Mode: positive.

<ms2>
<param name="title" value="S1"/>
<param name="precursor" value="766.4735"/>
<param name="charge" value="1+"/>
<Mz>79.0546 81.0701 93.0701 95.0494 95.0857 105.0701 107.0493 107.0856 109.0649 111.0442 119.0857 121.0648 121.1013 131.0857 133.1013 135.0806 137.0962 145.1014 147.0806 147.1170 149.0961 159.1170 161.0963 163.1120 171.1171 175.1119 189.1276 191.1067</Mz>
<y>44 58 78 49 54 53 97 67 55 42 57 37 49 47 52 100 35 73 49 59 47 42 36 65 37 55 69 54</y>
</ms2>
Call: C41H68NO12+; most likely C41H64O12 as [M+NH4]+. No structure assigned. (p = 0.82). It comes off at 591 s.
Peak assignments: 79.0546 C6H7+; 81.0701 C6H9+; 93.0701 C7H9+; 95.0494 C6H7O+; 95.0857 C7H11+; 105.0701 C8H9+; 107.0493 C7H7O+; 107.0856 C8H11+; 109.0649 C7H9O+; 111.0442 C6H7O2+; 119.0857 C9H11+; 121.0648 C8H9O+; 121.1013 C9H13+; 135.0806 C9H11O+; 137.0962 C9H13O+; 145.1014 C11H13+; 147.0806 C10H11O+; 147.1170 C11H15+; 149.0961 C10H13O+; 159.1170 C12H15+; 161.0963 C11H13O+; 163.1120 C11H15O+; 171.1171 C13H15+; 175.1119 C12H15O+; 189.1276 C13H17O+; 191.1067 C12H15O2+

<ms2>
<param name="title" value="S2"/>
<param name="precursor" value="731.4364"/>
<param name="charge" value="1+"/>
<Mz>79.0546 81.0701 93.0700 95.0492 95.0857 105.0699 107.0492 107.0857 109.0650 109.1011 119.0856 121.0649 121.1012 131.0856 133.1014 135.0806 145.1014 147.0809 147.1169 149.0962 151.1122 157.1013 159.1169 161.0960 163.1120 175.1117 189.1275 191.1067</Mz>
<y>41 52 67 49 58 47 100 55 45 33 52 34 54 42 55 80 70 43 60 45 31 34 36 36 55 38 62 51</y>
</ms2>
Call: Best ion formula, uncertain: C41H63O11+. (p = 0.57). It comes off at 591 s.
Peak assignments: 79.0546 C6H7+; 81.0701 C6H9+; 93.0700 C7H9+; 95.0492 C6H7O+; 95.0857 C7H11+; 105.0699 C8H9+; 107.0492 C7H7O+; 107.0857 C8H11+; 109.0650 C7H9O+; 109.1011 C8H13+; 119.0856 C9H11+; 121.0649 C8H9O+; 121.1012 C9H13+; 135.0806 C9H11O+; 145.1014 C11H13+; 147.0809 C10H11O+; 147.1169 C11H15+; 149.0962 C10H13O+; 151.1122 C10H15O+; 157.1013 C12H13+; 159.1169 C12H15+; 161.0960 C11H13O+; 163.1120 C11H15O+; 175.1117 C12H15O+; 189.1275 C13H17O+; 191.1067 C12H15O2+

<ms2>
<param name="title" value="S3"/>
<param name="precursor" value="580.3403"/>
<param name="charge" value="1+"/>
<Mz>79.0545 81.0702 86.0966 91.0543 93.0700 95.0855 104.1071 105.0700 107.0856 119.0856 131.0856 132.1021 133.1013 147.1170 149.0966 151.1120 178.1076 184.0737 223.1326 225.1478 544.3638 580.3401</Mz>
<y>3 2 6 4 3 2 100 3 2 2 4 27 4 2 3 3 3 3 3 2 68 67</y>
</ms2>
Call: Best ion formula, uncertain: C30H50N3O6S+. The call may need more than this one scan. (p = 0.55). It comes off at 602 s.
Ranked candidates for C30H49N3O6S [M+H]+: CC(C)=CCCC(C)=CCCC(C)=CCCC(C)=CCSCC(NC(=O)CCC(N)C(=O)O)C(=O)NCC(=O)O: 24%; CC(C)=CCCC(C)=CCCC(C)=CCCC(C)=CCNC(CCC(=O)NC(CS)C(=O)NCC(=O)O)C(=O)O: 4%; not listed: 72%
Peak assignments: 86.0966 C5H12N+; 91.0543 C7H7+; 104.1071 C5H14NO+; 132.1021 C6H14NO2+; 580.3401 precursor

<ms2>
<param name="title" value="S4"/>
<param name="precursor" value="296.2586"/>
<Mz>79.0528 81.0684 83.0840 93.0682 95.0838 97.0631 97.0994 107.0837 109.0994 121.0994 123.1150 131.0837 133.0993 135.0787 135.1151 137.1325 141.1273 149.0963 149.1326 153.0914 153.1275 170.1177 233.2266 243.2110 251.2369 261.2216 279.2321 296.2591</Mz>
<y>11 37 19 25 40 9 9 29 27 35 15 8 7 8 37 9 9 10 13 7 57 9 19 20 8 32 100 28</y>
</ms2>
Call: Composition C18H34NO2+; not identified further. A better scan would help confirm this. It comes off at 611 s.

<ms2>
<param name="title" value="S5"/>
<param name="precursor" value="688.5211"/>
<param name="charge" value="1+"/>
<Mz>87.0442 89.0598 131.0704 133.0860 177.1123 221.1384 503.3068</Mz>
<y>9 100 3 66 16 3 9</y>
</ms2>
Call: C34H74NO12+; most likely C34H70O12 as [M+NH4]+. No structure assigned. (p = 0.89). It comes off at 624 s.
Ranked candidates for C34H70O12 [M+NH4]+: CCCCCCCCCCCCOCCOCCOCCOCCOCCOCCOCCOCCOCCOCCOCCO: 36%; CCCCCCCCCCC(C)OCCOCCOCCOCCOCCOCCOCCOCCOCCOCCOCCO (in silico): 4%; not listed: 60%
Peak assignments: 87.0442 C4H7O2+; 89.0598 C4H9O2+; 177.1123 C8H17O4+; 503.3068 C22H47O12+ loss of C12H27N

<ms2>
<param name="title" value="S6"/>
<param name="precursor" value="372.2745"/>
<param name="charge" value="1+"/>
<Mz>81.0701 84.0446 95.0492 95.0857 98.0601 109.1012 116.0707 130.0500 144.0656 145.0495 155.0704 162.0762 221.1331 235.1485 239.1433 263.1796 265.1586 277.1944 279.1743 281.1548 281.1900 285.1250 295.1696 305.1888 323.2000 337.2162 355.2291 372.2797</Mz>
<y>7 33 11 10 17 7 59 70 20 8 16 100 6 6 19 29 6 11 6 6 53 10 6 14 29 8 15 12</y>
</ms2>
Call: C20H38NO5+; most likely C20H37NO5 as [M+H]+. No structure assigned. (p = 0.88). It comes off at 631 s.
Peak assignments: 81.0701 C6H9+; 84.0446 C4H6NO+; 95.0492 C6H7O+; 95.0857 C7H11+; 98.0601 C5H8NO+; 109.1012 C8H13+; 116.0707 C5H10NO2+; 130.0500 C5H8NO3+; 144.0656 C6H10NO3+; 145.0495 C6H9O4+; 155.0704 C8H11O3+; 162.0762 C6H12NO4+

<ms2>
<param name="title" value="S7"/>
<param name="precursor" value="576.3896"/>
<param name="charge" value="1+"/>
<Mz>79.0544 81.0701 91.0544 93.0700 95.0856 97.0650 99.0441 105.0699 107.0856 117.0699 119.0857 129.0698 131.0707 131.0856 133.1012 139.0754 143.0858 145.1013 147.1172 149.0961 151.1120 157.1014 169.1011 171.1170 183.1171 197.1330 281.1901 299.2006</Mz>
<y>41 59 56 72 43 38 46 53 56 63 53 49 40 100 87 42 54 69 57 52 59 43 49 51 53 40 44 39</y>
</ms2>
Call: C33H54NO7+; most likely C33H50O7 as [M+NH4]+. No structure assigned. (p = 0.82). It comes off at 639 s.
Peak assignments: 79.0544 C6H7+; 81.0701 C6H9+; 91.0544 C7H7+; 93.0700 C7H9+; 95.0856 C7H11+; 97.0650 C6H9O+; 99.0441 C5H7O2+; 105.0699 C8H9+; 107.0856 C8H11+; 117.0699 C9H9+; 119.0857 C9H11+; 129.0698 C10H9+; 131.0707 C6H11O3+; 139.0754 C8H11O2+; 143.0858 C11H11+; 145.1013 C11H13+; 147.1172 C11H15+; 149.0961 C10H13O+; 151.1120 C10H15O+; 157.1014 C12H13+; 169.1011 C13H13+; 171.1170 C13H15+; 183.1171 C14H15+; 197.1330 C15H17+; 281.1901 C20H25O+; 299.2006 C20H27O2+

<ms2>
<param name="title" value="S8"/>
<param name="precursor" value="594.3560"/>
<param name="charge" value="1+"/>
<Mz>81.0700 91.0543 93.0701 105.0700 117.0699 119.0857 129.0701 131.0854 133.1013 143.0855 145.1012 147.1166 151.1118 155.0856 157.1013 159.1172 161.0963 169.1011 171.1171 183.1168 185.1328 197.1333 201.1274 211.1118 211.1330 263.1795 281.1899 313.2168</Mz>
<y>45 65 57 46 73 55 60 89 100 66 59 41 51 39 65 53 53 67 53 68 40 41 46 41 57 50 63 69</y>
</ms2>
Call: Formula candidates: C32H53NO7P+, score 0.58. Assuming C32H53NO7P+: fragment formulas: 313.2168 C21H29O2+, 281.1899 C20H25O+, 263.1795 C20H23+, 211.1330 C12H19O3+, 211.1118 C15H15O+, 201.1274 C14H17O+, 197.1333 C15H17+, 185.1328 C14H17+, 183.1168 C14H15+, 171.1171 C13H15+, 169.1011 C13H13+, 161.0963 C11H13O+, 159.1172 C12H15+, 157.1013 C12H13+, 155.0856 C12H11+, 151.1118 C10H15O+, 147.1166 C11H15+, 145.1012 C11H13+, 143.0855 C11H11+, 129.0701 C10H9+, 119.0857 C9H11+, 117.0699 C9H9+, 105.0700 C8H9+, 93.0701 C7H9+, 91.0543 C7H7+, 81.0700 C6H9+. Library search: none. It comes off at 652 s.

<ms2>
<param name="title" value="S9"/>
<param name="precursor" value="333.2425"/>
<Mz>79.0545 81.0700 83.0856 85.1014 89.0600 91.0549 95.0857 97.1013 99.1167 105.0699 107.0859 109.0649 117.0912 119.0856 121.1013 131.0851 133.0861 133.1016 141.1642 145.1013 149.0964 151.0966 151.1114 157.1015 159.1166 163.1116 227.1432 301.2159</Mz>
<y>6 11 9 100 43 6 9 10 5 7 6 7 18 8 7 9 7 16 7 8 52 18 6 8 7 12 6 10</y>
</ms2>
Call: Formula candidates: C21H33O3+, score 0.85. Assuming C21H33O3+: fragment formulas: 301.2159 C20H29O2+, 163.1116 C11H15O+, 159.1166 C12H15+, 157.1015 C12H13+, 151.1114 C10H15O+, 149.0964 C10H13O+, 145.1013 C11H13+, 141.1642 C10H21+, 121.1013 C9H13+, 119.0856 C9H11+, 117.0912 C6H13O2+, 109.0649 C7H9O+, 107.0859 C8H11+, 105.0699 C8H9+, 99.1167 C7H15+, 97.1013 C7H13+, 95.0857 C7H11+, 91.0549 C7H7+, 85.1014 C6H13+, 83.0856 C6H11+, 81.0700 C6H9+, 79.0545 C6H7+. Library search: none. It comes off at 662 s.

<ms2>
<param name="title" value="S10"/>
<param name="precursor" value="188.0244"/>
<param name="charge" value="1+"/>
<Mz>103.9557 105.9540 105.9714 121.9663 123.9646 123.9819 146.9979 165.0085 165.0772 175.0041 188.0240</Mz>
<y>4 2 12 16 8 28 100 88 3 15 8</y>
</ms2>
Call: Likely iron adduct ion: FeC5H12N2O2+. (p = 0.65). It comes off at 750 s.

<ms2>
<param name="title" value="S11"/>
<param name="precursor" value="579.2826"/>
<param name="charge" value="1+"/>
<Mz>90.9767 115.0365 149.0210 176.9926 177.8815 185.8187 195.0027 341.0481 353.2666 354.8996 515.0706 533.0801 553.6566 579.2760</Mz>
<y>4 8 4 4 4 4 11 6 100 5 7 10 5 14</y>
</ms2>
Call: Tentatively the lipid SQMG 16:0 (C25H48O11S, [M+Na]+). A better scan would help confirm this. (p = 0.68). It comes off at 783 s.
Peak assignments: 115.0365 C3H8NaO3+; 353.2666 C19H38NaO4+; 579.2760 precursor

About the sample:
Source given for the study: Ocean Environmental Samples
Instrument: Q Exactive
Run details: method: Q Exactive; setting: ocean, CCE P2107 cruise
Dataset: 220420 CCEP2107JA EnvMetabOrbi
Tags: Ocean
Repository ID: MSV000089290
